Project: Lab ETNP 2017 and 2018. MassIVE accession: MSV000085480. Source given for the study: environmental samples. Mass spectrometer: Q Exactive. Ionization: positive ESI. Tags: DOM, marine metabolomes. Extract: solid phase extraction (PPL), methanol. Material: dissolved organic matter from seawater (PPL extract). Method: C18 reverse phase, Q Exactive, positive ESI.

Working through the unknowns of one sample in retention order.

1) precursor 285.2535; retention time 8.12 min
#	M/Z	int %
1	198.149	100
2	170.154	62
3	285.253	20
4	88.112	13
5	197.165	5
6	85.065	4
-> Tentatively N,N'-dipentylhexanediamide, CCCCCNC(=O)CCCCC(=O)NCCCCC (C16H32N2O2, [M+H]+). Class: Fatty Acyls.
Chance of each structure for C16H32N2O2 [M+H]+: N,N'-dipentylhexanediamide, CCCCCNC(=O)CCCCC(=O)NCCCCC (59%); N,N'-bis(3-methylbutyl)hexanediamide, CC(C)CCNC(=O)CCCCC(=O)NCCC(C)C (6%); none of these (35%)
Fragment ions: 88.112 C5H14N+; 170.154 C10H20NO+; 197.165 C11H21N2O+ (loss of C5H12O); 198.149 C11H20NO2+ (loss of C5H13N); 285.253 precursor

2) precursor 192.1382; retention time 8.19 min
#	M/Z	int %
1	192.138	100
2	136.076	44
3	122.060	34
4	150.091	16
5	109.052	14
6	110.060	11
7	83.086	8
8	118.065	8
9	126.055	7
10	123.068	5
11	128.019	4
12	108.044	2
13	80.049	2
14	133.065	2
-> C12H18NO+; most likely C12H17NO as [M+H]+. No structure assigned.
Fragment ions: 80.049 C5H6N+; 83.086 C6H11+; 108.044 C6H6NO+ (loss of C6H12); 109.052 C6H7NO+•; 110.060 C6H8NO+ (loss of C6H10); 118.065 C8H8N+ (loss of C4H10O); 122.060 C7H8NO+ (loss of C5H10); 123.068 C7H9NO+•; 136.076 C8H10NO+ (loss of C4H8); 150.091 C9H12NO+ (loss of C3H6); 192.138 precursor

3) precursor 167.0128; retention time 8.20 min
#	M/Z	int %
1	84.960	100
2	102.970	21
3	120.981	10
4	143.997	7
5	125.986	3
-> Likely inorganic or metal-containing ion.

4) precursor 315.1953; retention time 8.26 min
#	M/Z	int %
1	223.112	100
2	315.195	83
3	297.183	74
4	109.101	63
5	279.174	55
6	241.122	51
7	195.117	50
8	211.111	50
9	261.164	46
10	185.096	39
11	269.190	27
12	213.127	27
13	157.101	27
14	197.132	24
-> The ion is C20H27O3+.
Fragment ions: 109.101 C8H13+; 157.101 C12H13+; 185.096 C13H13O+; 195.117 C15H15+; 197.132 C15H17+; 211.111 C15H15O+; 213.127 C15H17O+; 241.122 C16H17O2+ (loss of C4H10O); 261.164 C20H21+ (loss of 3 H2O); 269.190 C19H25O+ (loss of CH2O2); 279.174 C20H23O+ (loss of 2 H2O); 315.195 precursor

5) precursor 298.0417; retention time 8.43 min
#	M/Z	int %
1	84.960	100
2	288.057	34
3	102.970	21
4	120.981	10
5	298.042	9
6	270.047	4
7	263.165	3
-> Likely inorganic or metal-containing ion.

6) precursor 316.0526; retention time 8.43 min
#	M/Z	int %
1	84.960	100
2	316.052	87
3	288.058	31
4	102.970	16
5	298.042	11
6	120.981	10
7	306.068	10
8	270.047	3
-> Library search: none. No confident formula. Precursor loses H2O to 298.042, CO to 288.058.

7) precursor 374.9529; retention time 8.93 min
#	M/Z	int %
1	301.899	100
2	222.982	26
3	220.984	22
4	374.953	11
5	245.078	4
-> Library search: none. Ranked ion formulas (unconfirmed): C16H9BrClN2O2+ (score 0.83, explains 79%). If right, neutral C16H8BrClN2O2, [M+H]+.

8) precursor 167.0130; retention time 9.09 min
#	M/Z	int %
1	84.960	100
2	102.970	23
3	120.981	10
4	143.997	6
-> Likely inorganic or metal-containing ion.

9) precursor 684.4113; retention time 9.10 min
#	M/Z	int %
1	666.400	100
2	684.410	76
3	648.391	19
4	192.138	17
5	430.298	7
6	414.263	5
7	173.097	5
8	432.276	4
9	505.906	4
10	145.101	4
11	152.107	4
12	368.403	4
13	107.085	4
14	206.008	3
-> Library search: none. No confident formula. Precursor loses H2O to 666.400, 2 H2O to 648.391.

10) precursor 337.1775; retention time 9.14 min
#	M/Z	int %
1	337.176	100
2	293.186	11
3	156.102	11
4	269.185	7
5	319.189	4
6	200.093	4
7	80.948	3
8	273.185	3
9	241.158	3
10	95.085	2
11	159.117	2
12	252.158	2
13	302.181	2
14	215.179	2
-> The ion is C20H26NaO3+. This ion alone may not settle the call.

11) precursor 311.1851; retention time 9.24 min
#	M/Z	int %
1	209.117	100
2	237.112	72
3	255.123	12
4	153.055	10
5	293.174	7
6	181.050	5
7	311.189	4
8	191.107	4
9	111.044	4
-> C17H27O5+; most likely C17H26O5 as [M+H]+. No structure assigned.
Fragment ions: 111.044 C6H7O2+; 153.055 C8H9O3+; 181.050 C9H9O4+; 191.107 C12H15O2+; 209.117 C12H17O3+; 237.112 C13H17O4+ (loss of C4H10O); 255.123 C13H19O5+ (loss of C4H8); 293.174 C17H25O4+ (loss of H2O); 311.189 precursor

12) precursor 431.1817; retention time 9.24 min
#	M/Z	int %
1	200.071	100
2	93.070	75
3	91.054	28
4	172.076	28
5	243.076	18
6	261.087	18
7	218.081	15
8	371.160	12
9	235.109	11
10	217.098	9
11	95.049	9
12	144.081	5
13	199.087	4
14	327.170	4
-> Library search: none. Ranked ion formulas (unconfirmed): C22H27N2O7+ (score 0.62, explains 98%). If right, neutral C22H26N2O7, [M+H]+. Under C22H27N2O7+: fragment formulas: 371.160 C20H23N2O5+, 327.170 C19H23N2O3+, 261.087 C13H13N2O4+, 243.076 C13H11N2O3+, 235.109 C12H15N2O3+, 218.081 C12H12NO3+, 217.098 C12H13N2O2+, 200.071 C12H10NO2+, 199.087 C12H11N2O+, 172.076 C11H10NO+, 144.081 C10H10N+, 95.049 C6H7O+, 93.070 C7H9+, 91.054 C7H7+. Precursor loses C2H4O2 to 371.160.

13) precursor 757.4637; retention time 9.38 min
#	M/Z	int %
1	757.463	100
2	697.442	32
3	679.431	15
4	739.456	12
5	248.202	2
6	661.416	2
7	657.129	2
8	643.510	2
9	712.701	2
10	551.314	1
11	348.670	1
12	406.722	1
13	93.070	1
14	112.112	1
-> C42H65N2O10+; most likely C42H64N2O10 as [M+H]+. No structure assigned.
Chance of each structure for C42H64N2O10 [M+H]+: CNCCNCC1(O)C2OC(=O)C=C2C2C(CC3(O)C2(C)CCC2C3(O)CC3CC(C(C)C4CCCC4)CCC4C(O)CCC2(C=O)C34OC(C)=O)C1O (in silico) (5%); CNCCNCC1(O)C2OC(=O)C=C2C2C(CC3(OC(C)=O)C2(C)CCC2C3(O)CC3CC(C(C)C4CCCC4)CCC4C(O)CCC2(C=O)C34O)C1O (in silico) (3%); CNCCNCC1(O)C2OC(=O)C=C2C2C(CC3(O)C2(C)CCC2C3(O)CC3CC(C(C)C4CCCC4)CCC4C(OC(C)=O)CCC2(C=O)C34O)C1O (in silico) (3%); none of these (89%)
Fragment ions: 93.070 C7H9+; 248.202 C16H26NO+; 679.431 C40H59N2O7+ (loss of C2H6O3); 697.442 C40H61N2O8+ (loss of C2H4O2); 739.456 C42H63N2O9+ (loss of H2O); 757.463 precursor

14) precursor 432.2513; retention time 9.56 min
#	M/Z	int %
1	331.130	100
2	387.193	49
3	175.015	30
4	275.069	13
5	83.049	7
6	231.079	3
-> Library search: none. Ranked ion formulas (unconfirmed): C21H39NO6P+ (score 0.42, explains 88%). Precursor loses C2H7N to 387.193. Low-mass fragments fit 83.049 C5H7O+.

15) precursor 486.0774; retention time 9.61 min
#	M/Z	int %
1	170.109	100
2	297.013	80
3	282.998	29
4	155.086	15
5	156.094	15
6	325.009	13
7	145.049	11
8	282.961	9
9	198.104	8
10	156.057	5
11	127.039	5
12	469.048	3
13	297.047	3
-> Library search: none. No confident formula. Precursor loses C8H13NO5 to 282.998. Low-mass fragments fit 155.086 C12H11+, 145.049 C6H9O4+, 127.039 C6H7O3+.

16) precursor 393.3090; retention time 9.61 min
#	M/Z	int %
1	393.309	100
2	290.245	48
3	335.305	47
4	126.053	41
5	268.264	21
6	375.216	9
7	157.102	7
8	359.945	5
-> [M+Na]+ of C21H42N2O3; probably Myristamidopropyl betaine, CCCCCCCCCCCCCC(=O)NCCC[N+](C)(C)CC(=O)[O-] or a near isomer. Class: Carboxylic acids and derivatives.
Chance of each structure for C21H42N2O3 [M+Na]+: Myristamidopropyl betaine, CCCCCCCCCCCCCC(=O)NCCC[N+](C)(C)CC(=O)[O-] (74%); none of these (26%)
Fragment ions: 126.053 C4H9NNaO2+; 268.264 C17H34NO+; 290.245 C17H33NNaO+; 335.305 C21H39N2O+ (loss of H3NaO2); 393.309 precursor

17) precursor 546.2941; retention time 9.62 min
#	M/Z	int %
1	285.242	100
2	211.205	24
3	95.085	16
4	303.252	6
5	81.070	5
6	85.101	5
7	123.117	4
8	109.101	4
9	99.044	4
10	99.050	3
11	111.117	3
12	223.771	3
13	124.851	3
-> Tentatively the lipid SQMG 14:0 (C23H44O11S, [M+NH4]+).
Fragment ions: 81.070 C6H9+; 85.101 C6H13+; 95.085 C7H11+; 211.205 C14H27O+; 285.242 C17H33O3+; 303.252 C17H35O4+

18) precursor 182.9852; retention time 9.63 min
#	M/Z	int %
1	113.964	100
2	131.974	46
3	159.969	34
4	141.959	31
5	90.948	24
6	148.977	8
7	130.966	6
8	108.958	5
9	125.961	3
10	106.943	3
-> Likely iron adduct ion: FeC5H7N2O2+.

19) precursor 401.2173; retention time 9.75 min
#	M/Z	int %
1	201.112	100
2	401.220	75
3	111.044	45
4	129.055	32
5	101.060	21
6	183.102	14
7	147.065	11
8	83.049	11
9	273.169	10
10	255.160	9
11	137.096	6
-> Possibly a dimer of the ion at 201.112. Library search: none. Ranked ion formulas (unconfirmed): C20H33O8+ (score 0.86, explains 93%). If right, neutral C20H32O8, [M+H]+. Under C20H33O8+: assigned ions: 273.169 C14H25O5+, 255.160 C14H23O4+, 201.112 C10H17O4+, 183.102 C10H15O3+, 147.065 C6H11O4+, 137.096 C9H13O+, 129.055 C6H9O3+, 111.044 C6H7O2+, 101.060 C5H9O2+, 83.049 C5H7O+.

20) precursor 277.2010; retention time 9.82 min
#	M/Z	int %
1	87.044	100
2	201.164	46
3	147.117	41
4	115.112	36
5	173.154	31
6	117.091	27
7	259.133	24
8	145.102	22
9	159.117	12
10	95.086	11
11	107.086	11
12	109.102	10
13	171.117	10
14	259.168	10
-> C14H29O5+; most likely C14H28O5 as [M+H]+. No structure assigned.
Fragment ions: 87.044 C4H7O2+; 95.086 C7H11+; 107.086 C8H11+; 109.102 C8H13+; 115.112 C7H15O+; 117.091 C6H13O2+; 145.102 C11H13+; 147.117 C11H15+; 159.117 C12H15+; 173.154 C10H21O2+

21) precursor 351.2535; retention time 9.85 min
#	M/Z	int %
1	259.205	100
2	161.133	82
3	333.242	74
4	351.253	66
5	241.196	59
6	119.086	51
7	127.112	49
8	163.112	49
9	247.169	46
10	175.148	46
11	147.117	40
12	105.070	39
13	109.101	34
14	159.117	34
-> Probably MG 18:4, C21H34O4, as [M+H]+.
Fragment ions: 105.070 C8H9+; 109.101 C8H13+; 119.086 C9H11+; 127.112 C8H15O+; 147.117 C11H15+; 159.117 C12H15+; 161.133 C12H17+; 163.112 C11H15O+; 175.148 C13H19+; 241.196 C18H25+; 247.169 C16H23O2+; 259.205 C18H27O+ (loss of C3H8O3); 333.242 C21H33O3+ (loss of H2O); 351.253 precursor

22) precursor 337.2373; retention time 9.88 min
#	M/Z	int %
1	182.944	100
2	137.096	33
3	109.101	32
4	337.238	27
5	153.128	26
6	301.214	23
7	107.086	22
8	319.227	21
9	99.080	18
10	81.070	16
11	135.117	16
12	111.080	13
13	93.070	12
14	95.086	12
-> Ion formula probably C20H33O4+.
Fragment ions: 81.070 C6H9+; 93.070 C7H9+; 95.086 C7H11+; 99.080 C6H11O+; 107.086 C8H11+; 109.101 C8H13+; 111.080 C7H11O+; 135.117 C10H15+; 137.096 C9H13O+; 153.128 C10H17O+; 319.227 C20H31O3+ (loss of H2O); 337.238 precursor

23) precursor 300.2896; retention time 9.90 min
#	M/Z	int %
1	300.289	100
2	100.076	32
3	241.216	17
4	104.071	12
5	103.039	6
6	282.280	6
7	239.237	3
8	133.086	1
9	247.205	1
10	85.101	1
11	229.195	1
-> Probably SPB 18:1;O2, C18H37NO2, as [M+H]+.
Fragment ions: 100.076 C5H10NO+; 104.071 C4H10NO2+; 239.237 C16H31O+ (loss of C2H7NO); 241.216 C15H29O2+ (loss of C3H9N); 282.280 C18H36NO+ (loss of H2O); 300.289 precursor

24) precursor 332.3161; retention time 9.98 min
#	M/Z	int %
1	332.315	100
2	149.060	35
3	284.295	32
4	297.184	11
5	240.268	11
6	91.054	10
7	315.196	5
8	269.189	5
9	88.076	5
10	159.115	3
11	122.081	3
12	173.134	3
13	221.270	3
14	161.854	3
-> Ion formula probably C19H42NO3+.
Fragment ions: 88.076 C4H10NO+; 91.054 C7H7+; 122.081 C4H12NO3+; 240.268 C16H34N+ (loss of C3H8O3); 284.295 C18H38NO+ (loss of CH4O2); 332.315 precursor

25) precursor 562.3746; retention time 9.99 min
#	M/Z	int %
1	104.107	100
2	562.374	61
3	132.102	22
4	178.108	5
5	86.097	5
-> Tentatively LDGCC 22:6, CCC=CCC=CCC=CCC=CCC=CCC=CCCC(=O)OCC(O)COC(OCC[N+](C)(C)C)C(=O)[O-] or a related isomer (C32H51NO7, [M+H]+). Class: Glycerolipids.
Chance of each structure for C32H51NO7 [M+H]+: LDGCC 22:6, CCC=CCC=CCC=CCC=CCC=CCC=CCCC(=O)OCC(O)COC(OCC[N+](C)(C)C)C(=O)[O-] (67%); CCC=CCC=CCC=CCC=CCC=CCC=CCCC(=O)OC(CO)COC(OCC[N+](C)(C)C)C(=O)[O-] (in silico) (3%); none of these (30%)
Fragment ions: 86.097 C5H12N+; 104.107 C5H14NO+; 132.102 C6H14NO2+; 178.108 C7H16NO4+; 562.374 precursor

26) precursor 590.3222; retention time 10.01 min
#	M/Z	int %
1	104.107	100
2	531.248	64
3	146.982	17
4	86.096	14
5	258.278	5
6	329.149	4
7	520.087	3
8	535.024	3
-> Tentatively the lipid LPC 22:6 (C30H50NO7P, [M+Na]+).
Fragment ions: 86.096 C5H12N+; 104.107 C5H14NO+; 146.982 C2H5NaO4P+; 258.278 C16H36NO+; 531.248 C27H41NaO7P+ (loss of C3H9N)

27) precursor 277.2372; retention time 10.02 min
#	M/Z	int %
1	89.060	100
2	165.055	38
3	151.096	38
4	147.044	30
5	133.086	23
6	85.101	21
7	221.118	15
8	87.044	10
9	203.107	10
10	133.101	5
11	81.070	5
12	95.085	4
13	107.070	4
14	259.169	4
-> Tentatively 2-[2-(2-nonoxyethoxy)ethoxy]ethanol, CCCCCCCCCOCCOCCOCCO (C15H32O4, [M+H]+). Class: Organooxygen compounds.
Chance of each structure for C15H32O4 [M+H]+: 2-[2-(2-nonoxyethoxy)ethoxy]ethanol, CCCCCCCCCOCCOCCOCCO (62%); none of these (38%)
Fragment ions: 81.070 C6H9+; 85.101 C6H13+; 87.044 C4H7O2+; 133.101 C10H13+; 151.096 C6H15O4+

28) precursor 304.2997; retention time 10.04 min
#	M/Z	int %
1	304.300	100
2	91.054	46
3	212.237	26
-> [M]+ of C21H38N: Benzododecinium, CCCCCCCCCCCC[N+](C)(C)Cc1ccccc1, or an isomer much like it. Class: Benzene and substituted derivatives.
Chance of each structure for C21H38N [M]+: Benzododecinium, CCCCCCCCCCCC[N+](C)(C)Cc1ccccc1 (97%); none of these (3%)
Fragment ions: 91.054 C7H7+; 212.237 C14H30N+ (loss of C7H8); 304.300 precursor

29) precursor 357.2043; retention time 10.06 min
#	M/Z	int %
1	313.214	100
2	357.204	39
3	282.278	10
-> C20H30NaO4+; most likely C20H30O4 as [M+Na]+. No structure assigned.
Fragment ions: 313.214 C19H30NaO2+ (loss of CO2); 357.204 precursor
